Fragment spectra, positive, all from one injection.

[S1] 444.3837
big peaks (>20%): 315.1804,180.1385 [C11H18NO+],163.1119 [C11H15O+],145.1012 [C11H13+],133.0860,122.0967 [C8H12N+],121.0648 [C8H9O+],96.0808 [C6H10N+],93.0701 [C7H9+],89.0598
Call: Best ion formula, uncertain: C29H50NO2+. RT = 11.9 min

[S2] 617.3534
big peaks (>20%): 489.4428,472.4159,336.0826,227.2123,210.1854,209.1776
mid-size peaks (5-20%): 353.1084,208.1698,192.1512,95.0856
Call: Low-mass fragments fit 95.0856 C7H11+. RT = 12.4 min

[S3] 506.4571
big peaks (>20%): 242.2117 [C14H28NO2+],224.2013 [C14H26NO+]
mid-size peaks (5-20%): 488.4539,460.1667,442.1558,123.1169 [C9H15+],107.0857 [C8H11+],95.0854 [C7H11+],81.0701 [C6H9+]
small peaks (<5%): 133.1013 [C10H13+]
Call: C32H60NO3+; most likely C32H59NO3 as [M+H]+. No structure assigned. Class: Fatty Acyls. RT = 12.7 min

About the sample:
Source given for the study: environmental samples
Acquired on: Q Exactive
Study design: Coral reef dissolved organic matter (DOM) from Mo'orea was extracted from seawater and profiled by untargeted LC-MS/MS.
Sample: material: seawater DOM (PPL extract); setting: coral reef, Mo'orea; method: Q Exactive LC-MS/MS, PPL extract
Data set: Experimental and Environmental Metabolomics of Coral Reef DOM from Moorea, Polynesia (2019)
